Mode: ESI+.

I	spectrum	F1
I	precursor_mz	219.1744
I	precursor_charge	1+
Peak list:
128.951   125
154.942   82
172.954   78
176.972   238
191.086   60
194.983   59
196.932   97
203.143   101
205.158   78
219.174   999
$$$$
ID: Formula: undetermined. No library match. Retention 9.5 min.

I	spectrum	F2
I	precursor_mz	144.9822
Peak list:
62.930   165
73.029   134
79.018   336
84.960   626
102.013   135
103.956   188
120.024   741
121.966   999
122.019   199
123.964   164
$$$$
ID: Losses from the precursor: C2H4O2 to 84.960. Formula: undetermined. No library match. Retention 9.5 min.

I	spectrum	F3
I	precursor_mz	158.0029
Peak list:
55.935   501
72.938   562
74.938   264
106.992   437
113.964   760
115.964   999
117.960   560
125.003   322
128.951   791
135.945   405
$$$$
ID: Reads as inorganic or metal-containing ion. Estimated probability 0.80. Retention 9.5 min.

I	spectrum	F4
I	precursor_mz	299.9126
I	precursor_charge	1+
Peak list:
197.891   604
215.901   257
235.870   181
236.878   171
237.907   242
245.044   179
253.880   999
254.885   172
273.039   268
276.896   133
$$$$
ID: Reads as inorganic or metal-containing ion. Estimated probability 0.80. Retention 9.6 min.

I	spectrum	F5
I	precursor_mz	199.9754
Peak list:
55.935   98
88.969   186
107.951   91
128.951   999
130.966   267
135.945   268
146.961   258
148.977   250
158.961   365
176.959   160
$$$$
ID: Reads as inorganic or metal-containing ion. Estimated probability 0.80. Retention 9.6 min.

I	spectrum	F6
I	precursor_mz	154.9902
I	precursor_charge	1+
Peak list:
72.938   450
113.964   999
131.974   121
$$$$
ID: Reads as inorganic or metal-containing ion. Estimated probability 0.80. Retention 9.6 min.

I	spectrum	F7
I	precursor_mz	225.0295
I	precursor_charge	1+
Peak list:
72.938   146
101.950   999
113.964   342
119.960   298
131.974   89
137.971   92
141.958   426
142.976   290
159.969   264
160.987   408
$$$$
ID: Reads as inorganic or metal-containing ion. Estimated probability 0.80. Retention 9.6 min.

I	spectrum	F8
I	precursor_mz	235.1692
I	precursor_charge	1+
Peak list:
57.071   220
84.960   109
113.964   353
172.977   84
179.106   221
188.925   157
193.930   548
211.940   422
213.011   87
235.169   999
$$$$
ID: Likely formula C15H22O2 ([M+H]+, ion C15H23O2+). Retention 9.6 min.

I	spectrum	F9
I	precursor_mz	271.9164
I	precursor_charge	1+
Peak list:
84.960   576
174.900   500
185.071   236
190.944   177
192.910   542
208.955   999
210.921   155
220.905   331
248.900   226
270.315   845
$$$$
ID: Reads as inorganic or metal-containing ion. Estimated probability 0.80. Retention 9.6 min.

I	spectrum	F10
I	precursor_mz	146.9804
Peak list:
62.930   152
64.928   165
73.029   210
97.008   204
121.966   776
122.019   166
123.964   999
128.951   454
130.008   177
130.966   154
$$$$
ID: Formula: undetermined. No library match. Retention 9.6 min.

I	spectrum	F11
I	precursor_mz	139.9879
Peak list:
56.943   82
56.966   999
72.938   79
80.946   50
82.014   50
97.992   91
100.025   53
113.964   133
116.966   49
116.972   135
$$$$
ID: Reads as inorganic or metal-containing ion. Estimated probability 0.80. Retention 9.6 min.

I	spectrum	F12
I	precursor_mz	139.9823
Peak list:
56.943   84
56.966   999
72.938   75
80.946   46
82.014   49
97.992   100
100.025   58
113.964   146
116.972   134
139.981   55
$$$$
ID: Reads as inorganic or metal-containing ion. Estimated probability 0.80. Retention 9.6 min.

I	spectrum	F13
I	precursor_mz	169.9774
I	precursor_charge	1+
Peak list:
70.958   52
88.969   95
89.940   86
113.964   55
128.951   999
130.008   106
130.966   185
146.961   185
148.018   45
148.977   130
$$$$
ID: Reads as inorganic or metal-containing ion. Estimated probability 0.80. Retention 9.7 min.

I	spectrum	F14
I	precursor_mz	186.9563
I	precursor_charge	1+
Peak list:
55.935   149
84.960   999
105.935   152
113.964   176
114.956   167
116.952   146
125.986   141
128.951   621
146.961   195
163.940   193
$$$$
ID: Reads as inorganic or metal-containing ion. Estimated probability 0.80. Retention 9.7 min.

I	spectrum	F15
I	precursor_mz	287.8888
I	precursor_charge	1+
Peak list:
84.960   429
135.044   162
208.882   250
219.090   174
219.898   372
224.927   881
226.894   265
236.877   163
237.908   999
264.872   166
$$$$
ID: Reads as inorganic or metal-containing ion. Estimated probability 0.80. Retention 9.7 min.

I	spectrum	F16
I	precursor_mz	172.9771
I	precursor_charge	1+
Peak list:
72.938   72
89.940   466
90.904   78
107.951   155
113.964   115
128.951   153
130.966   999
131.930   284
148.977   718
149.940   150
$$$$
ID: Reads as inorganic or metal-containing ion. Estimated probability 0.80. Retention 9.7 min.

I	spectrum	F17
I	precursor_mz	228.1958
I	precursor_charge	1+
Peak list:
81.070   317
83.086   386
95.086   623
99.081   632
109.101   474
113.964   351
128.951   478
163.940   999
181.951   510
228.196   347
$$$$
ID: Ion formula C13H26NO2+; adduct and structure open. Estimated probability 0.99. Retention 9.7 min.
Fragment ions: 81.070 C6H9+; 83.086 C6H11+; 95.086 C7H11+; 99.081 C6H11O+; 109.101 C8H13+; 228.196 C13H26NO2+ (precursor)

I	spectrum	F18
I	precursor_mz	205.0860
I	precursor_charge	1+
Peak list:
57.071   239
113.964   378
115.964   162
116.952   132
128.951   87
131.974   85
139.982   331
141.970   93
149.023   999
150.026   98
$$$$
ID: Best ion formula, uncertain: C12H13O3+. Estimated probability 0.87. Retention 9.7 min.
Possible structures (probability): Monobutyl phthalate, CCCCOC(=O)c1ccccc1C(=O)O as [M+H-H2O]+ (0.21); c1ccc2c(c1)C1OC1COCC1OC21 as [M+H]+ (0.04); something else (0.75)
Fragment ions: 57.071 C4H9+; 149.023 C8H5O3+ (C4H8 lost)

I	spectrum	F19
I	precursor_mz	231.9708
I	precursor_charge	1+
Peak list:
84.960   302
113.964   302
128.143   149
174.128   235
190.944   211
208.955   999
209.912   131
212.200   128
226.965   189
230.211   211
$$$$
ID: Reads as iron adduct ion (FeC4H8N4O2S+). Estimated probability 0.88. Retention 9.7 min.

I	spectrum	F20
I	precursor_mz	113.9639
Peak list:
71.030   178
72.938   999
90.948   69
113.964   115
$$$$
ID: Reads as iron adduct ion (FeC2H4NO+). This scan alone may not settle the call. Estimated probability 0.95. Retention 9.7 min.

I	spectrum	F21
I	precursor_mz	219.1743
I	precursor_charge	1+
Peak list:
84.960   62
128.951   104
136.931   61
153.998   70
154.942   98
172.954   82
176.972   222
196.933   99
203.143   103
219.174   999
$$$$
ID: Formula: undetermined. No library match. Retention 9.7 min.

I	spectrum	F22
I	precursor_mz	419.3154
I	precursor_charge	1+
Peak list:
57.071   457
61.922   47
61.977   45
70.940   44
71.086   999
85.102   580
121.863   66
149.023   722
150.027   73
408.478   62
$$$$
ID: Likely formula C26H42O4 ([M+H]+, ion C26H43O4+). Likely class: Benzene and substituted derivatives. Estimated probability 0.97. Retention 9.7 min.
Possible structures for C26H42O4 [M+H]+ (probability): Diisononyl phthalate, CC(C)CCCCCCOC(=O)c1ccccc1C(=O)OCCCCCCC(C)C (0.30); Bis(3,5,5-trimethylhexyl) phthalate, CC(CCOC(=O)c1ccccc1C(=O)OCCC(C)CC(C)(C)C)CC(C)(C)C (0.05); bis(2,4-dimethylheptyl) benzene-1,2-dicarboxylate, CCCC(C)CC(C)COC(=O)c1ccccc1C(=O)OCC(C)CC(C)CCC (0.03); something else (0.62)
Fragment ions: 57.071 C4H9+; 71.086 C5H11+; 85.102 C6H13+; 149.023 C8H5O3+

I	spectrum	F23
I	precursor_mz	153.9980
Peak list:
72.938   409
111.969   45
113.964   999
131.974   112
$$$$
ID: Reads as inorganic or metal-containing ion. Estimated probability 0.80. Retention 9.7 min.

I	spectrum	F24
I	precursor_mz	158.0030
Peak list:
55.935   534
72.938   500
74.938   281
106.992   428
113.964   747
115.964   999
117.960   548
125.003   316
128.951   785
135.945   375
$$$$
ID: Reads as inorganic or metal-containing ion. Estimated probability 0.80. Retention 9.7 min.

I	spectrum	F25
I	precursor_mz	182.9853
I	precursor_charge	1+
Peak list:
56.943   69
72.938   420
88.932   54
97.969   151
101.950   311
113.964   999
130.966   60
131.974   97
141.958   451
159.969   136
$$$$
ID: Reads as inorganic or metal-containing ion. Estimated probability 0.80. Retention 9.7 min.

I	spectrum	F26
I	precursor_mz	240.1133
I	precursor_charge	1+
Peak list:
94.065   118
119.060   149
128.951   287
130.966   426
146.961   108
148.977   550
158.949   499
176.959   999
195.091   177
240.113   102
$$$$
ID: Losses from the precursor: CH3NO to 195.091. Small ions: 119.060 C7H7N2+, 94.065 C6H8N+. Formula: undetermined. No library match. Retention 9.8 min.

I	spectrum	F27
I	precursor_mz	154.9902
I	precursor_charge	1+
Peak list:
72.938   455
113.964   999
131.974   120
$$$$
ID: Reads as inorganic or metal-containing ion. Estimated probability 0.80. Retention 9.8 min.

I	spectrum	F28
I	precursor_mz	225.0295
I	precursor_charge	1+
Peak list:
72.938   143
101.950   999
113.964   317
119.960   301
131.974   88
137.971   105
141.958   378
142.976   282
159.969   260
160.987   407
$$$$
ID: Reads as inorganic or metal-containing ion. Estimated probability 0.80. Retention 9.8 min.

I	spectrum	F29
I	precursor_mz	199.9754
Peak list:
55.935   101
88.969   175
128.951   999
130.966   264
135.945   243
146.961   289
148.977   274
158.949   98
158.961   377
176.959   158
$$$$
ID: Reads as inorganic or metal-containing ion. Estimated probability 0.80. Retention 9.8 min.

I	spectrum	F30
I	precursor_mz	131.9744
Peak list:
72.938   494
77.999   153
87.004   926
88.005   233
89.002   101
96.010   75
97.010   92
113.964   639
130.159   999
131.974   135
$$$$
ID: Reads as iron adduct ion (FeC2H6NO2+). Estimated probability 0.97. Retention 9.8 min.

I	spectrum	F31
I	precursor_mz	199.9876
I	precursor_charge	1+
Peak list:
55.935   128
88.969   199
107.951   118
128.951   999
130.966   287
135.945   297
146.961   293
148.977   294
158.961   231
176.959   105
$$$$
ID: Reads as inorganic or metal-containing ion. Estimated probability 0.80. Retention 9.8 min.

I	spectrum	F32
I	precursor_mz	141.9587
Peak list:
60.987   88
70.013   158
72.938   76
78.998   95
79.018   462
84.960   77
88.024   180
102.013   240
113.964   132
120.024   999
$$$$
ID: Reads as inorganic or metal-containing ion. This scan alone may not settle the call. Estimated probability 0.78. Retention 9.8 min.

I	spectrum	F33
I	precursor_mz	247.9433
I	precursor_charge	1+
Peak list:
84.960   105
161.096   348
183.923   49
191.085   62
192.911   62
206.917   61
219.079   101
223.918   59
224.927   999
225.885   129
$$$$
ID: Reads as inorganic or metal-containing ion. Estimated probability 0.80. Retention 9.8 min.

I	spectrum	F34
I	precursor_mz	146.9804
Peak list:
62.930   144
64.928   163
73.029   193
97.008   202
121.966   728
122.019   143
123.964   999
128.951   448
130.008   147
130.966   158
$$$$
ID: Formula: undetermined. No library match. Retention 9.8 min.

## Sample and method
Sample origin: Nelumbo nucifera
Mass spectrometer: Q Exactive
Study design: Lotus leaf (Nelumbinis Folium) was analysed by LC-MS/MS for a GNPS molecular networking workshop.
Material: leaf
Method: Q Exactive
Title: Workshop molecular network
